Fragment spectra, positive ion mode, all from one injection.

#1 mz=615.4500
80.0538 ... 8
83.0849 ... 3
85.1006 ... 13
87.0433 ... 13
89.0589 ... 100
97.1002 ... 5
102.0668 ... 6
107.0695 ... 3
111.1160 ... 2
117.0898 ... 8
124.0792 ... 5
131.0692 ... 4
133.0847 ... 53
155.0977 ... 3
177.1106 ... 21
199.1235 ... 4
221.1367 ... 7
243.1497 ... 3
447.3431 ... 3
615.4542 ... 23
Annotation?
Fragments with one fitting formula: 133.0847 C6H13O3+, 117.0898 C6H13O2+, 89.0589 C4H9O2+, 87.0433 C4H7O2+, 85.1006 C6H13+. Possible markers: 133.0847 (polyethylene glycol unit), 89.0589 (polyethylene glycol unit). No confident formula. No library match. RT 430 s.

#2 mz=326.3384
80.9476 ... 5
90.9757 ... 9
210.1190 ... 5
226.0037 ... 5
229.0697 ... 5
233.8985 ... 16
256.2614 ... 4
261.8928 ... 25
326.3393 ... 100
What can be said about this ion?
The ion is C21H44NO+. A better scan would help confirm this. RT 431 s.

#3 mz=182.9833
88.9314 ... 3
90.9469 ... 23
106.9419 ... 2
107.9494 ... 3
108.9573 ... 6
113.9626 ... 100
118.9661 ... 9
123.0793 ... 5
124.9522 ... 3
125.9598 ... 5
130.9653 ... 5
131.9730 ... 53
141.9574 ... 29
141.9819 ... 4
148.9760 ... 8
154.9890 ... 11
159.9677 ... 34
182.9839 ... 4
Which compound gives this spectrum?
Likely inorganic or metal-containing ion. RT 432 s.

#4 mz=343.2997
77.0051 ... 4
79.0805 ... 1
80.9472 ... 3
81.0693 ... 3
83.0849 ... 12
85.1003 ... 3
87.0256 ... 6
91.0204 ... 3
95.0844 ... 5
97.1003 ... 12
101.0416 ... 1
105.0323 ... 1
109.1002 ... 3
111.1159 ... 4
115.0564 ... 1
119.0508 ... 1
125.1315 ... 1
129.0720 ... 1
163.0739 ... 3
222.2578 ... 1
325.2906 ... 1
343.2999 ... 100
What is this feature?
Precursor loses H2O to 325.2906. Fragments with one fitting formula: 125.1315 C9H17+, 111.1159 C8H15+, 109.1002 C8H13+, 97.1003 C7H13+, 95.0844 C7H11+, 85.1003 C6H13+, 83.0849 C6H11+, 81.0693 C6H9+. Tentative formulas, best first: C21H43OS+ (score 0.32, explains 79%). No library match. RT 433 s.

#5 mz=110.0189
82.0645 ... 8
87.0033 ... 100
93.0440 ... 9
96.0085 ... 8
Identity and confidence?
Probably not a sample metabolite as such: magnesium adduct ion, MgC2H4N3O+. A better scan would help confirm this. RT 437 s.

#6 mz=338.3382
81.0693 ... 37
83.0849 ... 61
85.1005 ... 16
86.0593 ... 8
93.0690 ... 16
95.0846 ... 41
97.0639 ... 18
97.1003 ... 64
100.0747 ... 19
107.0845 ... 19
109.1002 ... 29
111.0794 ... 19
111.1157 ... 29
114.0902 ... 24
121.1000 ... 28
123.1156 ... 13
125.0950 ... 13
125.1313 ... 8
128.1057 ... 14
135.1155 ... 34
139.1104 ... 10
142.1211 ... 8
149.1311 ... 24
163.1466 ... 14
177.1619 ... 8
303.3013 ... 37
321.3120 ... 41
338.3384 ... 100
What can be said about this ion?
C22H44NO+; most likely C22H43NO as [M+H]+. No structure assigned. RT 438 s.
Fragment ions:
81.0693 C6H9+
83.0849 C6H11+
85.1005 C6H13+
86.0593 C4H8NO+
93.0690 C7H9+
95.0846 C7H11+
97.0639 C6H9O+
97.1003 C7H13+
100.0747 C5H10NO+
107.0845 C8H11+
109.1002 C8H13+
111.0794 C7H11O+
111.1157 C8H15+
114.0902 C6H12NO+
121.1000 C9H13+
123.1156 C9H15+
125.0950 C8H13O+
125.1313 C9H17+
128.1057 C7H14NO+
135.1155 C10H15+
139.1104 C9H15O+
142.1211 C8H16NO+
149.1311 C11H17+
163.1466 C12H19+
177.1619 C13H21+
303.3013 C22H39+ loss of H2O + NH3
321.3120 C22H41O+ loss of NH3
338.3384 C22H44NO+ precursor

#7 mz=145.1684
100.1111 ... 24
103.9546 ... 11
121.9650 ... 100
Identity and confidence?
Ion formula probably C8H21N2+. Much of the strong signal is not assigned to this ion. RT 439 s.

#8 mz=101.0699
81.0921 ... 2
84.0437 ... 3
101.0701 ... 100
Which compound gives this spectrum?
C4H9N2O+; most likely C4H8N2O as [M+H]+. No structure assigned. A better scan would help confirm this. RT 439 s.
Fragment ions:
84.0437 C4H6NO+ loss of NH3
101.0701 C4H9N2O+ precursor

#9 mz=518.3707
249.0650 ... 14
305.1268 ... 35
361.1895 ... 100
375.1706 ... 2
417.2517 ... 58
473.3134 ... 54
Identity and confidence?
Precursor loses C2H7N to 473.3134. Tentative formulas, best first: C31H53NO3P+ (score 0.24, explains 96%). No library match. RT 440 s.

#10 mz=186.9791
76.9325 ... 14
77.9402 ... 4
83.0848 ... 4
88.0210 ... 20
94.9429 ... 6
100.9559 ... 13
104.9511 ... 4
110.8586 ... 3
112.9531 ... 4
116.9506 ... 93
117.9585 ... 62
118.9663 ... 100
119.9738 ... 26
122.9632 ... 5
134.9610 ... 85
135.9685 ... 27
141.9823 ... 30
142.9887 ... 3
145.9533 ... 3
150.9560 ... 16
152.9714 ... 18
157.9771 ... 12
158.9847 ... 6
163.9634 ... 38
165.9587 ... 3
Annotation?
Likely inorganic or metal-containing ion. RT 459 s.

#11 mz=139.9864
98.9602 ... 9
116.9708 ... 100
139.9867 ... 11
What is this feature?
Likely inorganic or metal-containing ion. RT 460 s.

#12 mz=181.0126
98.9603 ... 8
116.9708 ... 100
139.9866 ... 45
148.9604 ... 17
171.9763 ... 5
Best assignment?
Likely inorganic or metal-containing ion. RT 465 s.

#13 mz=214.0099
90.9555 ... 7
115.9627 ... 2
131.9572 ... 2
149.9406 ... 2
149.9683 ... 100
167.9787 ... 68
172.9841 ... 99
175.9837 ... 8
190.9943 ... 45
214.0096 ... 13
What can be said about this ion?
Likely inorganic or metal-containing ion. RT 469 s.

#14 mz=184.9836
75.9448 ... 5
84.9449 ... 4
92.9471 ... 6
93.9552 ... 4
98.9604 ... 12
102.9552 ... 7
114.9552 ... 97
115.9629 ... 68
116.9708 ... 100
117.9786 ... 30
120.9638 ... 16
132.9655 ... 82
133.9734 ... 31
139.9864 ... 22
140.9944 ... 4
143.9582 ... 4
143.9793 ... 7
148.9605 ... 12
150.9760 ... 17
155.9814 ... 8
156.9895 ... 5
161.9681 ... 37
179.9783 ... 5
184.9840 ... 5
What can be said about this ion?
Likely inorganic or metal-containing ion. RT 475 s.

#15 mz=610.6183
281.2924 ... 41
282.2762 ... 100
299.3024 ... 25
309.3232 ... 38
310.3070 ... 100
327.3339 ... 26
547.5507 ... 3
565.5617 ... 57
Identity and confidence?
Ion formula probably C38H80N3O2+. Another ion of the same compound would help confirm this. RT 476 s.
Fragment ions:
281.2924 C18H37N2+
282.2762 C18H36NO+
299.3024 C18H39N2O+
309.3232 C20H41N2+
310.3070 C20H40NO+
327.3339 C20H43N2O+
565.5617 C36H73N2O2+ loss of C2H7N

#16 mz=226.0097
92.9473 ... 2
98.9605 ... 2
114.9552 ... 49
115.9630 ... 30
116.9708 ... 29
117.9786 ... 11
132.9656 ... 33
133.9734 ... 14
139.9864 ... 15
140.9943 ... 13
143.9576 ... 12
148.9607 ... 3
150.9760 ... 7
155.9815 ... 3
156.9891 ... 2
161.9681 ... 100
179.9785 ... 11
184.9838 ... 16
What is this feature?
Likely inorganic or metal-containing ion. RT 477 s.

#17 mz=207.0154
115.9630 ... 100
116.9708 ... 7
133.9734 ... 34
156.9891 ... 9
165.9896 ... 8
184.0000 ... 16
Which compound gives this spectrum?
Likely inorganic or metal-containing ion. A better scan would help confirm this. RT 478 s.

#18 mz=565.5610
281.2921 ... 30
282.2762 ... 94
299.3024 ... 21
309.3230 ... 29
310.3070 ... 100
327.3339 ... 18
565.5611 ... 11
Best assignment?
Likely N-[2-(hexadecanoylamino)ethyl]octadecanamide, CCCCCCCCCCCCCCCCCC(=O)NCCNC(=O)CCCCCCCCCCCCCCC or a close isomer (C36H72N2O2, [M+H]+). RT 484 s.
Fragment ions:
281.2921 C18H37N2+
282.2762 C18H36NO+
299.3024 C18H39N2O+
309.3230 C20H41N2+
310.3070 C20H40NO+
327.3339 C20H43N2O+
565.5611 C36H73N2O2+ precursor
Ranked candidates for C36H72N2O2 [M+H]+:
N-[2-(hexadecanoylamino)ethyl]octadecanamide, CCCCCCCCCCCCCCCCCC(=O)NCCNC(=O)CCCCCCCCCCCCCCC, p=73%
none of these, p=27%

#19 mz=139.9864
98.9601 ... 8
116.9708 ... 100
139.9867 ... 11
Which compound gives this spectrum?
Likely inorganic or metal-containing ion. A better scan would help confirm this. RT 486 s.

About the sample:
Organism or sample type: Homo sapiens
Acquired on: Q Exactive
Run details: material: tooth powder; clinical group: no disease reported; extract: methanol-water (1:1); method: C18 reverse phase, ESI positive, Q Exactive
Study: phase2 1000 teeth
Keywords: Teeth, Stains
MassIVE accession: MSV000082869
